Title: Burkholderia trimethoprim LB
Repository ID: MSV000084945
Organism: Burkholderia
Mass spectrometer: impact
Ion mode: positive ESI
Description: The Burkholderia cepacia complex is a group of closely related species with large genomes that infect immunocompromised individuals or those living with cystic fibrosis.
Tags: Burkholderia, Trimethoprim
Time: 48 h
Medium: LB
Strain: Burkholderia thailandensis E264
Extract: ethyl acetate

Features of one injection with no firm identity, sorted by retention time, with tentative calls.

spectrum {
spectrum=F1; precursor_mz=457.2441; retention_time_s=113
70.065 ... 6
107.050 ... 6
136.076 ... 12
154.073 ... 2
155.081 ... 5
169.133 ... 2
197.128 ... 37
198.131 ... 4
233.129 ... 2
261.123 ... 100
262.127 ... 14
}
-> [M+H]+ of C24H32N4O5; a weak lead is Mabetailiamide, CC(C)C1NC(=O)C2CCCN2C(=O)C(Cc2ccc(O)cc2)NC(=O)C2CCCN2C1=O or something close to it. Likely class: Carboxylic acids and derivatives.
Peaks: 70.065 C4H8N+ | 107.050 C7H7O+ | 136.076 C8H10NO+ | 155.081 C7H11N2O2+ | 197.128 C10H17N2O2+ | 261.123 C14H17N2O3+
Possible structures for C24H32N4O5 [M+H]+ (probability): Mabetailiamide, CC(C)C1NC(=O)C2CCCN2C(=O)C(Cc2ccc(O)cc2)NC(=O)C2CCCN2C1=O 60% | other 40%

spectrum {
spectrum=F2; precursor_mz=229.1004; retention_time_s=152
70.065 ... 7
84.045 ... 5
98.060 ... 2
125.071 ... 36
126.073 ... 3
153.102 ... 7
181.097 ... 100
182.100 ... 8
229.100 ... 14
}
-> [M+H]+ of C10H16N2O2S; a weak lead is cyclo(methionylpropyl), CSCCC1NC(=O)C2CCCN2C1=O or something close to it.
Peaks: 70.065 C4H8N+ | 84.045 C4H6NO+ | 125.071 C6H9N2O+ | 153.102 C8H13N2O+ (C2H4OS lost) | 181.097 C9H13N2O2+ (CH4S lost) | 229.100 C10H17N2O2S+ precursor
Possible structures for C10H16N2O2S [M+H]+ (probability): cyclo(methionylpropyl), CSCCC1NC(=O)C2CCCN2C1=O 60% | other 40%

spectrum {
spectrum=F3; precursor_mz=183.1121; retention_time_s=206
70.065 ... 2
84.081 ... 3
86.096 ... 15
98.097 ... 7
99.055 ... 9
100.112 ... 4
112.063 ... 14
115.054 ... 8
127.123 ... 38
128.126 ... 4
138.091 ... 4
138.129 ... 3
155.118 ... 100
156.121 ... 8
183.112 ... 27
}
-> C9H15N2O2+; most likely C9H14N2O2 as [M+H]+. No structure assigned.
Peaks: 86.096 C5H12N+ (C4H3NO2 lost) | 98.097 C6H12N+ (C3H3NO2 lost) | 99.055 C4H7N2O+ (C5H8O lost) | 127.123 C7H15N2+ (C2O2 lost) | 155.118 C8H15N2O+ (CO lost) | 183.112 C9H15N2O2+ precursor
Possible structures for C9H14N2O2 [M+H]+ (probability): Cyclo(dehydroala-Leu), C=C1NC(=O)C(CC(C)C)NC1=O 25% | Brevibactin B, CC=C1NC(=O)C(C(C)C)NC1=O 4% | other 71%

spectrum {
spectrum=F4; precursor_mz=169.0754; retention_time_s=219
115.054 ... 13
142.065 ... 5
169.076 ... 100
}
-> [M+H]+ of C11H8N2; a weak lead is Norharman, c1ccc2c(c1)[nH]c1cnccc12 or something close to it. Likely class: Indoles and derivatives.
Peaks: 115.054 C9H7+ (C2H2N2 lost) | 142.065 C10H8N+ (HCN lost) | 169.076 C11H9N2+ precursor
Possible structures for C11H8N2 [M+H]+ (probability): Norharman, c1ccc2c(c1)[nH]c1cnccc12 27% | 5-Carboline, c1ccc2c(c1)[nH]c1ccncc12 4% | other 69%

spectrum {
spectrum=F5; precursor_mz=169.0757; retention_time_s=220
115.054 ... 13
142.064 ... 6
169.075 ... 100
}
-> [M+H]+ of C11H8N2; a weak lead is Norharman, c1ccc2c(c1)[nH]c1cnccc12 or something close to it. Likely class: Indoles and derivatives.
Peaks: 115.054 C9H7+ (C2H2N2 lost) | 142.064 C10H8N+ (HCN lost) | 169.075 C11H9N2+ precursor
Possible structures for C11H8N2 [M+H]+ (probability): Norharman, c1ccc2c(c1)[nH]c1cnccc12 27% | 5-Carboline, c1ccc2c(c1)[nH]c1ccncc12 4% | other 69%

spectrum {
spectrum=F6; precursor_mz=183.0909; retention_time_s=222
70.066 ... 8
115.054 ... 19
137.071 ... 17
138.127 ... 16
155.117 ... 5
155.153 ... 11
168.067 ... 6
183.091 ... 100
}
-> [M+H]+ of C12H10N2; best candidate, uncertain: Harman, Cc1nccc2c1[nH]c1ccccc12.

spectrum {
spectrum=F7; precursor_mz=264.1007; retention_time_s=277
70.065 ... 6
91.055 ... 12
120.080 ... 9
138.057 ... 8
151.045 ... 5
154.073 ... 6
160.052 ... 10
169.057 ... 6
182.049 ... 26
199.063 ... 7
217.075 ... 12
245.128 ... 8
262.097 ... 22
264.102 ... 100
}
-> Ion formula probably C17H14NO2+. A better scan would help confirm this.

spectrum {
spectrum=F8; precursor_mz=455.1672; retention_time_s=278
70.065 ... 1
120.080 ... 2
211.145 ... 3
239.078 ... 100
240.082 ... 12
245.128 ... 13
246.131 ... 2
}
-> Ion formula probably C24H24N4NaO4+.

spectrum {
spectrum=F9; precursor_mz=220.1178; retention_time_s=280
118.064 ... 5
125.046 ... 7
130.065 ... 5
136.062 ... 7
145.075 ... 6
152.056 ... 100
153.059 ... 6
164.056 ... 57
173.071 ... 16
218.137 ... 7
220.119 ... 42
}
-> C10H14N5O+; most likely C10H13N5O as [M+H]+. No structure assigned.
Peaks: 118.064 C8H8N+ | 125.046 C4H5N4O+ (C6H9N lost) | 136.062 C5H6N5+ (C5H8O lost) | 145.075 C9H9N2+ (CH5N3O lost) | 152.056 C5H6N5O+ (C5H8 lost) | 164.056 C6H6N5O+ (C4H8 lost) | 220.119 C10H14N5O+ precursor

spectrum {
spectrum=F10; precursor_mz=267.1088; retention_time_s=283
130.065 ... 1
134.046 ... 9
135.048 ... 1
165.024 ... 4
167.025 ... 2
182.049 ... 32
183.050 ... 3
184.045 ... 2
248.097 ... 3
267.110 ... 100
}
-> Ion formula probably C16H15N2O2+. This ion alone may not settle the call.
Peaks: 130.065 C9H8N+ | 267.110 C16H15N2O2+ precursor

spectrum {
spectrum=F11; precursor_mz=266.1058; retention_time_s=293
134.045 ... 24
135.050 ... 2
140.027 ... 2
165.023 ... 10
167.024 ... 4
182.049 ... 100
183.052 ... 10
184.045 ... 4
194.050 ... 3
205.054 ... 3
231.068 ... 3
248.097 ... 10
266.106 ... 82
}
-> [M+H]+ of C11H15N5OS, probably CSc1nc(NCC=C(C)CO)c2[nH]cnc2n1.
Peaks: 134.045 C5H4N5+ | 165.023 C6H5N4S+ | 182.049 C6H8N5S+ (C5H8O lost) | 248.097 C11H14N5S+ (H2O lost) | 266.106 C11H16N5OS+ precursor
Possible structures for C11H15N5OS [M+H]+ (probability): CSc1nc(NCC=C(C)CO)c2[nH]cnc2n1 73% | other 27%

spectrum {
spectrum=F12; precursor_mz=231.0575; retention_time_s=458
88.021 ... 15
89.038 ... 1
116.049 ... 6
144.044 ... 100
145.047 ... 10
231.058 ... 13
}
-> [M+H]+ of C12H10N2OS; best candidate, uncertain: 3-(4,5-dihydro-1,3-thiazole-2-carbonyl)-1H-indole, O=C(C1=NCCS1)c1c[nH]c2ccccc12.
Peaks: 88.021 C3H6NS+ | 116.049 C8H6N+ | 144.044 C9H6NO+ (C3H5NS lost) | 231.058 C12H11N2OS+ precursor
Possible structures for C12H10N2OS [M+H]+ (probability): 3-(4,5-dihydro-1,3-thiazole-2-carbonyl)-1H-indole, O=C(C1=NCCS1)c1c[nH]c2ccccc12 56% | other 44%

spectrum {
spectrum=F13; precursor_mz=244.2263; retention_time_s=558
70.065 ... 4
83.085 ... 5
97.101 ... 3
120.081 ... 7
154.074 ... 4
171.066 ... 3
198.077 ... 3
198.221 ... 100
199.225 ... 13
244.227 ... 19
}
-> C14H30NO2+; most likely C14H29NO2 as [M+H]+. No structure assigned.
Peaks: 70.065 C4H8N+ | 83.085 C6H11+ | 198.221 C13H28N+ (CH2O2 lost) | 244.227 C14H30NO2+ precursor
Possible structures for C14H29NO2 [M+H]+ (probability): 2-Amino-tetradecanoic acid, CCCCCCCCCCCCC(N)C(=O)O 45% | CC(C)CCCCCCCCCC(N)C(=O)O (in silico) 6% | other 49%

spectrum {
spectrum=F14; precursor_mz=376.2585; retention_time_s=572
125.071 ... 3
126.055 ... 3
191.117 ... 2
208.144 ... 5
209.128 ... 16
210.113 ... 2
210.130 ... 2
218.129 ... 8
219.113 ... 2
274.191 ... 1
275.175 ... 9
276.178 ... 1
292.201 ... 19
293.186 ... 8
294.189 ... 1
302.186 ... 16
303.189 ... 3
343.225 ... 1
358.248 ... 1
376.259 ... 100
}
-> [M+H]+ of C21H33N3O3, probably CC(C)(C)C(=O)Nc1cc(NC(=O)C(C)(C)C)cc(NC(=O)C(C)(C)C)c1. Likely class: Benzene and substituted derivatives.
Peaks: 125.071 C6H9N2O+ | 126.055 C6H8NO2+ | 191.117 C11H15N2O+ | 208.144 C11H18N3O+ | 209.128 C11H17N2O2+ | 210.113 C11H16NO3+ | 218.129 C12H16N3O+ | 219.113 C12H15N2O2+ | 274.191 C16H24N3O+ | 275.175 C16H23N2O2+ | 292.201 C16H26N3O2+ (C5H8O lost) | 293.186 C16H25N2O3+ (C5H9N lost) | 302.186 C17H24N3O2+ (C4H10O lost) | 376.259 C21H34N3O3+ precursor
Possible structures for C21H33N3O3 [M+H]+ (probability): CC(C)(C)C(=O)Nc1cc(NC(=O)C(C)(C)C)cc(NC(=O)C(C)(C)C)c1 71% | other 29%

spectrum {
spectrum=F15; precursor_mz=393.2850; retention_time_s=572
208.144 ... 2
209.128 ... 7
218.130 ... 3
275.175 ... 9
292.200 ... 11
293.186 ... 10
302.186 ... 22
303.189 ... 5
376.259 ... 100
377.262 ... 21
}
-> [M+NH4]+ of C21H33N3O3; best candidate, uncertain: CC(C)(C)C(=O)Nc1cc(NC(=O)C(C)(C)C)cc(NC(=O)C(C)(C)C)c1.
Peaks: 209.128 C11H17N2O2+ | 275.175 C16H23N2O2+ | 292.200 C16H26N3O2+ | 293.186 C16H25N2O3+ | 376.259 C21H34N3O3+ (NH3 lost)
Possible structures for C21H33N3O3 [M+NH4]+ (probability): CC(C)(C)C(=O)Nc1cc(NC(=O)C(C)(C)C)cc(NC(=O)C(C)(C)C)c1 67% | N-[3,5-bis(2-methylbutanoylamino)phenyl]-2-methylbutanamide, CCC(C)C(=O)Nc1cc(NC(=O)C(C)CC)cc(NC(=O)C(C)CC)c1 5% | other 28%

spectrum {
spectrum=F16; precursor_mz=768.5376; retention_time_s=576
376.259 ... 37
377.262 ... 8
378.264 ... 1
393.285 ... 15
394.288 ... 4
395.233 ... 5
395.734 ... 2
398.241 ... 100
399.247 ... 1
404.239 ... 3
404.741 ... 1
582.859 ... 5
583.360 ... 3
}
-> [2M+NH4]+ of C21H33N3O3; best candidate, uncertain: CC(C)(C)C(=O)Nc1cc(NC(=O)C(C)(C)C)cc(NC(=O)C(C)(C)C)c1. Likely class: Benzene and substituted derivatives. This ion alone may not settle the call.
Peaks: 376.259 C21H34N3O3+
